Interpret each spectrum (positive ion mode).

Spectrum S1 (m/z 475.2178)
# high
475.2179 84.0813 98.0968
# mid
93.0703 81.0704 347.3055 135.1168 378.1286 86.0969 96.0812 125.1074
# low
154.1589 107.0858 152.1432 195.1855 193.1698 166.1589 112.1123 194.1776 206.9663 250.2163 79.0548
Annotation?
Fragments with one fitting formula: 166.1589 C11H20N+, 154.1589 C10H20N+, 152.1432 C10H18N+, 135.1168 C10H15+, 125.1074 C7H13N2+, 112.1123 C7H14N+, 107.0858 C8H11+, 98.0968 C6H12N+, 96.0812 C6H10N+, 93.0703 C7H9+, 86.0969 C5H12N+, 84.0813 C5H10N+, 81.0704 C6H9+, 79.0548 C6H7+. Commonly read as 86.0969 (leucine or isoleucine immonium), 84.0813 (lysine or pipecolate immonium), though other structures fit. No confident formula. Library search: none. tR 8.6 min.

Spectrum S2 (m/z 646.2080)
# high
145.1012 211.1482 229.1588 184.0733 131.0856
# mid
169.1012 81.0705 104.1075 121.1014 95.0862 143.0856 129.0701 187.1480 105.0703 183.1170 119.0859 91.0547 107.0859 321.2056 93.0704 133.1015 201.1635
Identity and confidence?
Fragments with one fitting formula: 169.1012 C13H13+, 145.1012 C11H13+, 143.0856 C11H11+, 133.1015 C10H13+, 131.0856 C10H11+, 129.0701 C10H9+, 121.1014 C9H13+, 119.0859 C9H11+, 107.0859 C8H11+, 105.0703 C8H9+, 104.1075 C5H14NO+, 95.0862 C7H11+, 93.0704 C7H9+, 91.0547 C7H7+, 81.0705 C6H9+. Commonly read as 104.1075 (choline), 91.0547 (benzyl or tropylium), though other structures fit. Ranked ion formulas (unconfirmed): C38H32NO9+ (96% of fragment height). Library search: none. tR 8.6 min.

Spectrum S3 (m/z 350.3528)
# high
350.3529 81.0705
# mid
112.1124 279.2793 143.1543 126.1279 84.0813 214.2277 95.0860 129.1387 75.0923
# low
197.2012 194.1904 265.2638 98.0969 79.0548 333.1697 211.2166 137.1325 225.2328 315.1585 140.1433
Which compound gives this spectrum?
[M+H]+ of C22H43N3; a weak lead is CC(C)=CCCC(C)=CCCC(C)=CCNCCCNCCCCN or something close to it. Likely class: Organonitrogen compounds. Confidence 0.52. tR 8.6 min.
Peaks: m/z 350.3529 precursor; m/z 279.2793 C18H35N2+ (C4H9N lost); m/z 265.2638 C17H33N2+ (C5H11N lost); m/z 225.2328 C14H29N2+; m/z 214.2277 C12H28N3+; m/z 211.2166 C13H27N2+; m/z 197.2012 C12H25N2+; m/z 194.1904 C13H24N+; m/z 143.1543 C8H19N2+; m/z 140.1433 C9H18N+; m/z 137.1325 C10H17+; m/z 129.1387 C7H17N2+; m/z 126.1279 C8H16N+; m/z 112.1124 C7H14N+; m/z 98.0969 C6H12N+; m/z 95.0860 C7H11+; m/z 84.0813 C5H10N+; m/z 81.0705 C6H9+; m/z 79.0548 C6H7+; m/z 75.0923 C3H11N2+

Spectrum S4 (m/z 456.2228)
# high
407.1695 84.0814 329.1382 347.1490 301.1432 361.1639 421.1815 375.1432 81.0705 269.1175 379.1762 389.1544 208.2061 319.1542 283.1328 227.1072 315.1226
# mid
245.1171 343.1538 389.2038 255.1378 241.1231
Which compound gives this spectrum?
Ion formula C22H34NO9+; adduct and structure open. Confidence 0.99. tR 8.7 min.
Peaks: m/z 379.1762 C20H27O7+ (C2H7NO2 lost); m/z 347.1490 C19H23O6+; m/z 343.1538 C20H23O5+; m/z 329.1382 C19H21O5+; m/z 319.1542 C18H23O5+; m/z 245.1171 C15H17O3+; m/z 241.1231 C16H17O2+; m/z 227.1072 C15H15O2+; m/z 208.2061 C14H26N+; m/z 81.0705 C6H9+

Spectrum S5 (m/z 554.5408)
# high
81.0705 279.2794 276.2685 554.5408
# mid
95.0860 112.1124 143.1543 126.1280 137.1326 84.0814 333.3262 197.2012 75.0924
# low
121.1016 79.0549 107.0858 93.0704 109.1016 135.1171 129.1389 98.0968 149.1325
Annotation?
Best ion formula, uncertain: C37H68N3+. Confidence 0.57. tR 8.7 min.
Peaks: m/z 554.5408 precursor; m/z 333.3262 C22H41N2+; m/z 279.2794 C18H35N2+; m/z 276.2685 C19H34N+; m/z 197.2012 C12H25N2+; m/z 149.1325 C11H17+; m/z 143.1543 C8H19N2+; m/z 137.1326 C10H17+; m/z 135.1171 C10H15+; m/z 129.1389 C7H17N2+; m/z 126.1280 C8H16N+; m/z 121.1016 C9H13+; m/z 112.1124 C7H14N+; m/z 109.1016 C8H13+; m/z 107.0858 C8H11+; m/z 98.0968 C6H12N+; m/z 95.0860 C7H11+; m/z 93.0704 C7H9+; m/z 84.0814 C5H10N+; m/z 81.0705 C6H9+; m/z 79.0549 C6H7+; m/z 75.0924 C3H11N2+

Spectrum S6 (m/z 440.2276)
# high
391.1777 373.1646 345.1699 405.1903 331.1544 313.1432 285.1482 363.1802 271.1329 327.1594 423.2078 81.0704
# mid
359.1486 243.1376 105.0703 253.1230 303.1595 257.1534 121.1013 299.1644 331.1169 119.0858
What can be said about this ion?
Ion C22H34NO8+, likely [M+NH4]+ of C22H30O8; structure open. Confidence 0.96. tR 8.7 min.
Peaks: m/z 373.1646 C21H25O6+ (CH9NO2 lost); m/z 363.1802 C20H27O6+ (C2H7NO2 lost); m/z 359.1486 C20H23O6+ (C2H11NO2 lost); m/z 345.1699 C20H25O5+ (C2H9NO3 lost); m/z 331.1544 C19H23O5+; m/z 327.1594 C20H23O4+; m/z 313.1432 C19H21O4+; m/z 303.1595 C18H23O4+; m/z 299.1644 C19H23O3+; m/z 257.1534 C17H21O2+; m/z 243.1376 C16H19O2+; m/z 121.1013 C9H13+; m/z 119.0858 C9H11+; m/z 105.0703 C8H9+; m/z 81.0704 C6H9+

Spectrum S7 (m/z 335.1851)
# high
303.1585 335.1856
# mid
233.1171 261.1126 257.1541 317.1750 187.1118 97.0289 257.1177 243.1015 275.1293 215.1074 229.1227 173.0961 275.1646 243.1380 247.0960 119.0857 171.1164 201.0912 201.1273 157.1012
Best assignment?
Ion formula C19H27O5+; adduct and structure open. Confidence 1.00. tR 8.7 min.
Peaks: m/z 335.1856 precursor; m/z 317.1750 C19H25O4+ (H2O lost); m/z 275.1646 C17H23O3+ (C2H4O2 lost); m/z 275.1293 C16H19O4+ (C3H8O lost); m/z 261.1126 C15H17O4+ (C4H10O lost); m/z 257.1541 C17H21O2+ (C2H6O3 lost); m/z 257.1177 C16H17O3+ (C3H10O2 lost); m/z 243.1380 C16H19O2+ (C3H8O3 lost); m/z 233.1171 C14H17O3+; m/z 229.1227 C15H17O2+; m/z 215.1074 C14H15O2+; m/z 201.1273 C14H17O+; m/z 201.0912 C13H13O2+; m/z 187.1118 C13H15O+; m/z 173.0961 C12H13O+; m/z 171.1164 C13H15+; m/z 157.1012 C12H13+; m/z 119.0857 C9H11+; m/z 97.0289 C5H5O2+

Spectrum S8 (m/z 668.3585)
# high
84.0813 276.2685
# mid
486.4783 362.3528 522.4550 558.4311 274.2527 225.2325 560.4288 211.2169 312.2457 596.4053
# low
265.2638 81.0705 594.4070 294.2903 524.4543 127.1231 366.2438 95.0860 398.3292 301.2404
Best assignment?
Fragments with one fitting formula: 127.1231 C7H15N2+, 95.0860 C7H11+, 84.0813 C5H10N+, 81.0705 C6H9+. Commonly read as 84.0813 (lysine or pipecolate immonium), though other structures fit. No confident formula. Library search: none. tR 8.7 min.

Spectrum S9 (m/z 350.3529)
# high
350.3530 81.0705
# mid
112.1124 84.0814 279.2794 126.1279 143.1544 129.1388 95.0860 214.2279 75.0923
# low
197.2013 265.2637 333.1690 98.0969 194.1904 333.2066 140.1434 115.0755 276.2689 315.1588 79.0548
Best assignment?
[M+H]+ of C22H43N3; a weak lead is CC(C)=CCCC(C)=CCCC(C)=CCNCCCNCCCCN or something close to it. Likely class: Organonitrogen compounds. Confidence 0.52. tR 8.7 min.
Peaks: m/z 350.3530 precursor; m/z 279.2794 C18H35N2+ (C4H9N lost); m/z 276.2689 C19H34N+ (C3H10N2 lost); m/z 265.2637 C17H33N2+ (C5H11N lost); m/z 214.2279 C12H28N3+; m/z 197.2013 C12H25N2+; m/z 194.1904 C13H24N+; m/z 143.1544 C8H19N2+; m/z 140.1434 C9H18N+; m/z 129.1388 C7H17N2+; m/z 126.1279 C8H16N+; m/z 112.1124 C7H14N+; m/z 98.0969 C6H12N+; m/z 95.0860 C7H11+; m/z 84.0814 C5H10N+; m/z 81.0705 C6H9+; m/z 79.0548 C6H7+; m/z 75.0923 C3H11N2+

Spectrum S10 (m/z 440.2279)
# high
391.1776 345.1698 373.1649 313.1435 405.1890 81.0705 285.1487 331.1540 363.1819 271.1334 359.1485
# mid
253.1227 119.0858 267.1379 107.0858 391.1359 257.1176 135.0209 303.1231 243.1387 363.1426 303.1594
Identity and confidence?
Ion C22H34NO8+, likely [M+NH4]+ of C22H30O8; structure open. Confidence 0.95. tR 8.8 min.
Peaks: m/z 373.1649 C21H25O6+ (CH9NO2 lost); m/z 363.1819 C20H27O6+ (C2H7NO2 lost); m/z 345.1698 C20H25O5+ (C2H9NO3 lost); m/z 331.1540 C19H23O5+; m/z 313.1435 C19H21O4+; m/z 303.1594 C18H23O4+; m/z 243.1387 C16H19O2+; m/z 119.0858 C9H11+; m/z 107.0858 C8H11+; m/z 81.0705 C6H9+

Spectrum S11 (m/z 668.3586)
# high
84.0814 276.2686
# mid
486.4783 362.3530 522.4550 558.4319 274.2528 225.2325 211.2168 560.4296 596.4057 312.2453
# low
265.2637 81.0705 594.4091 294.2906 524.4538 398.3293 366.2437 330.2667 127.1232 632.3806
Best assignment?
Fragments with one fitting formula: 127.1232 C7H15N2+, 84.0814 C5H10N+, 81.0705 C6H9+. Commonly read as 84.0814 (lysine or pipecolate immonium), though other structures fit. No confident formula. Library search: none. tR 8.8 min.

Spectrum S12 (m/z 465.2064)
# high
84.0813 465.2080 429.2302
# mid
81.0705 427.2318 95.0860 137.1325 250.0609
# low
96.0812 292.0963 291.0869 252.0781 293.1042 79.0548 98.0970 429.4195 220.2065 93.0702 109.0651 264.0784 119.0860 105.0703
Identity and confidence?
Losses from the precursor: HCl to 429.2302. Fragments with one fitting formula: 137.1325 C10H17+, 96.0812 C6H10N+, 95.0860 C7H11+, 84.0813 C5H10N+, 81.0705 C6H9+. Commonly read as 84.0813 (lysine or pipecolate immonium), though other structures fit. No confident formula. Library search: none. tR 8.8 min.

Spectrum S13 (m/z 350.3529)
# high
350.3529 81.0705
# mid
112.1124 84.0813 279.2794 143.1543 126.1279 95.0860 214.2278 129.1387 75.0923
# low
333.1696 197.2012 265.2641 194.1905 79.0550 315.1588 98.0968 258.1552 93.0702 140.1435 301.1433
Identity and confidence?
[M+H]+ of C22H43N3; a weak lead is CC(C)=CCCC(C)=CCCC(C)=CCNCCCNCCCCN or something close to it. Likely class: Organonitrogen compounds. Confidence 0.52. tR 8.8 min.
Peaks: m/z 350.3529 precursor; m/z 279.2794 C18H35N2+ (C4H9N lost); m/z 265.2641 C17H33N2+ (C5H11N lost); m/z 214.2278 C12H28N3+; m/z 197.2012 C12H25N2+; m/z 194.1905 C13H24N+; m/z 143.1543 C8H19N2+; m/z 140.1435 C9H18N+; m/z 129.1387 C7H17N2+; m/z 126.1279 C8H16N+; m/z 112.1124 C7H14N+; m/z 98.0968 C6H12N+; m/z 95.0860 C7H11+; m/z 93.0702 C7H9+; m/z 84.0813 C5H10N+; m/z 81.0705 C6H9+; m/z 79.0550 C6H7+; m/z 75.0923 C3H11N2+

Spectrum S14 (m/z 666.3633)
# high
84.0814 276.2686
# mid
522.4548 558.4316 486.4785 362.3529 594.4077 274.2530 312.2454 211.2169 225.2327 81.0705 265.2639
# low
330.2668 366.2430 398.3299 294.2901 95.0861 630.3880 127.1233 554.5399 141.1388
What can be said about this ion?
Fragments with one fitting formula: 141.1388 C8H17N2+, 127.1233 C7H15N2+, 95.0861 C7H11+, 84.0814 C5H10N+, 81.0705 C6H9+. Commonly read as 84.0814 (lysine or pipecolate immonium), though other structures fit. No confident formula. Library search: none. tR 8.9 min.

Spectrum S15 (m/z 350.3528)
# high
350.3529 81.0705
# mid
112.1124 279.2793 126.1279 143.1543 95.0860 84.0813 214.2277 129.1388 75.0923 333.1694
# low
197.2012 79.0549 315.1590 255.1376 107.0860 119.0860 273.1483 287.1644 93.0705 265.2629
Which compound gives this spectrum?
[M+H]+ of C22H43N3; a weak lead is CC(C)=CCCC(C)=CCCC(C)=CCNCCCNCCCCN or something close to it. Likely class: Organonitrogen compounds. Confidence 0.52. tR 9.0 min.
Peaks: m/z 350.3529 precursor; m/z 279.2793 C18H35N2+ (C4H9N lost); m/z 214.2277 C12H28N3+; m/z 197.2012 C12H25N2+; m/z 143.1543 C8H19N2+; m/z 129.1388 C7H17N2+; m/z 126.1279 C8H16N+; m/z 119.0860 C9H11+; m/z 112.1124 C7H14N+; m/z 107.0860 C8H11+; m/z 95.0860 C7H11+; m/z 93.0705 C7H9+; m/z 84.0813 C5H10N+; m/z 81.0705 C6H9+; m/z 79.0549 C6H7+; m/z 75.0923 C3H11N2+

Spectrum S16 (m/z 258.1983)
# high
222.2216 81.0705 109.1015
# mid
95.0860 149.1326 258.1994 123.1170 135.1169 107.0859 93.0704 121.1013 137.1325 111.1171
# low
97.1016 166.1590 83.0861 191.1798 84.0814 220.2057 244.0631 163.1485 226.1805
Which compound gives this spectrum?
Losses from the precursor: HCl to 222.2216. Fragments with one fitting formula: 166.1590 C11H20N+, 149.1326 C11H17+, 137.1325 C10H17+, 135.1169 C10H15+, 123.1170 C9H15+, 121.1013 C9H13+, 111.1171 C8H15+, 109.1015 C8H13+, 107.0859 C8H11+, 97.1016 C7H13+, 95.0860 C7H11+, 93.0704 C7H9+, 84.0814 C5H10N+, 83.0861 C6H11+, 81.0705 C6H9+. Ranked ion formulas (unconfirmed): C15H29ClN+ (83% of fragment height). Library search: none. tR 9.0 min.

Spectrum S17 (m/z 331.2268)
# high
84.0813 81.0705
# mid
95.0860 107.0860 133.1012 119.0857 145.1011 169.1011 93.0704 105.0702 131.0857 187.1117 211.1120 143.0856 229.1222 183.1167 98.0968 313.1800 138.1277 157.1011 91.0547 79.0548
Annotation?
Fragments with one fitting formula: 169.1011 C13H13+, 157.1011 C12H13+, 145.1011 C11H13+, 143.0856 C11H11+, 138.1277 C9H16N+, 133.1012 C10H13+, 131.0857 C10H11+, 119.0857 C9H11+, 107.0860 C8H11+, 105.0702 C8H9+, 98.0968 C6H12N+, 95.0860 C7H11+, 93.0704 C7H9+, 91.0547 C7H7+, 84.0813 C5H10N+, 81.0705 C6H9+, 79.0548 C6H7+. Commonly read as 91.0547 (benzyl or tropylium), 84.0813 (lysine or pipecolate immonium), though other structures fit. No confident formula. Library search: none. tR 9.0 min.

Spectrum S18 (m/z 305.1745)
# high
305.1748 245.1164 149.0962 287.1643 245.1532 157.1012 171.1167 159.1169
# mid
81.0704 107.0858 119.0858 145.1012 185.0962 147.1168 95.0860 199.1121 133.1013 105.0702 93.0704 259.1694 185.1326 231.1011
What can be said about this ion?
Ion formula C18H25O4+; adduct and structure open. Confidence 0.97. tR 9.0 min.
Peaks: m/z 305.1748 precursor; m/z 287.1643 C18H23O3+ (H2O lost); m/z 259.1694 C17H23O2+ (CH2O2 lost); m/z 245.1532 C16H21O2+ (C2H4O2 lost); m/z 231.1011 C14H15O3+ (C4H10O lost); m/z 199.1121 C14H15O+; m/z 185.1326 C14H17+; m/z 185.0962 C13H13O+; m/z 171.1167 C13H15+; m/z 159.1169 C12H15+; m/z 157.1012 C12H13+; m/z 149.0962 C10H13O+; m/z 147.1168 C11H15+; m/z 145.1012 C11H13+; m/z 133.1013 C10H13+; m/z 119.0858 C9H11+; m/z 107.0858 C8H11+; m/z 105.0702 C8H9+; m/z 95.0860 C7H11+; m/z 93.0704 C7H9+; m/z 81.0704 C6H9+

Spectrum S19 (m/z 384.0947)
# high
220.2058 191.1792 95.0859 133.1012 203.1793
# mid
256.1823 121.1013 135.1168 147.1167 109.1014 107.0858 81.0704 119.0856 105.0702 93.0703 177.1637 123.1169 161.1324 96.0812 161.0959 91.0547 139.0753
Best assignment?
Fragments with one fitting formula: 161.1324 C12H17+, 161.0959 C11H13O+, 147.1167 C11H15+, 135.1168 C10H15+, 133.1012 C10H13+, 123.1169 C9H15+, 121.1013 C9H13+, 119.0856 C9H11+, 109.1014 C8H13+, 107.0858 C8H11+, 105.0702 C8H9+, 96.0812 C6H10N+, 95.0859 C7H11+, 93.0703 C7H9+, 91.0547 C7H7+, 81.0704 C6H9+. No confident formula. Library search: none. tR 9.1 min.

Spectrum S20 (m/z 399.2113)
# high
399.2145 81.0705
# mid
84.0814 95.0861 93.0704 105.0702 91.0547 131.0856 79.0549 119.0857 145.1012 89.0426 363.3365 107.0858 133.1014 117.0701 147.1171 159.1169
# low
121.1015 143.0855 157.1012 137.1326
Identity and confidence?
Fragments with one fitting formula: 159.1169 C12H15+, 157.1012 C12H13+, 147.1171 C11H15+, 145.1012 C11H13+, 143.0855 C11H11+, 137.1326 C10H17+, 133.1014 C10H13+, 131.0856 C10H11+, 121.1015 C9H13+, 119.0857 C9H11+, 117.0701 C9H9+, 107.0858 C8H11+, 105.0702 C8H9+, 95.0861 C7H11+, 93.0704 C7H9+, 91.0547 C7H7+, 84.0814 C5H10N+, 81.0705 C6H9+, 79.0549 C6H7+. Commonly read as 91.0547 (benzyl or tropylium), 84.0814 (lysine or pipecolate immonium), though other structures fit. Ranked ion formulas (unconfirmed): C19H31N2O7+ (90% of fragment height). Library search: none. tR 9.1 min.

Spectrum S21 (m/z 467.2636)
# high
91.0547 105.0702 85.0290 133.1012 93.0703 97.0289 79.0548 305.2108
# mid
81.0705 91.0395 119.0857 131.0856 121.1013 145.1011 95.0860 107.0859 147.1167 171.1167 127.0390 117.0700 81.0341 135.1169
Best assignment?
Likely the lipid MGMG 16:4 (C25H40O9, [M+H-H2O]+). Confidence 0.78. tR 9.2 min.
Peaks: m/z 305.2108 C19H29O3+; m/z 171.1167 C13H15+; m/z 147.1167 C11H15+; m/z 145.1011 C11H13+; m/z 135.1169 C10H15+; m/z 133.1012 C10H13+; m/z 131.0856 C10H11+; m/z 127.0390 C6H7O3+; m/z 121.1013 C9H13+; m/z 119.0857 C9H11+; m/z 117.0700 C9H9+; m/z 107.0859 C8H11+; m/z 105.0702 C8H9+; m/z 97.0289 C5H5O2+; m/z 95.0860 C7H11+; m/z 93.0703 C7H9+; m/z 91.0547 C7H7+; m/z 91.0395 C3H7O3+; m/z 85.0290 C4H5O2+; m/z 81.0705 C6H9+; m/z 81.0341 C5H5O+; m/z 79.0548 C6H7+

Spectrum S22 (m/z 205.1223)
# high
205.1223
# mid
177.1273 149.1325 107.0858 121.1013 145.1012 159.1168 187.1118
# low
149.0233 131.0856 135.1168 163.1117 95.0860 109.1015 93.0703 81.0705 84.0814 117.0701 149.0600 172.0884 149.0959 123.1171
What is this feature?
Losses from the precursor: H2O to 187.1118, CO to 177.1273, CH2O2 to 159.1168, C2H4O2 to 145.1012. Fragments with one fitting formula: 163.1117 C11H15O+, 159.1168 C12H15+, 149.1325 C11H17+, 145.1012 C11H13+, 135.1168 C10H15+, 131.0856 C10H11+, 123.1171 C9H15+, 121.1013 C9H13+, 117.0701 C9H9+, 109.1015 C8H13+, 107.0858 C8H11+, 95.0860 C7H11+, 93.0703 C7H9+, 84.0814 C5H10N+, 81.0705 C6H9+. Commonly read as 84.0814 (lysine or pipecolate immonium), though other structures fit. No confident formula. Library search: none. tR 9.2 min.

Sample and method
Source given for the study: environmental samples
Instrument: Q Exactive
Preparation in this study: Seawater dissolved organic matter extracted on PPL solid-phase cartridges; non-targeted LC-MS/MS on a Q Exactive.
Sample: extract: PPL solid-phase extraction; setting: California Current Ecosystem, summer 2019; material: seawater dissolved organic matter, PPL extract
Title: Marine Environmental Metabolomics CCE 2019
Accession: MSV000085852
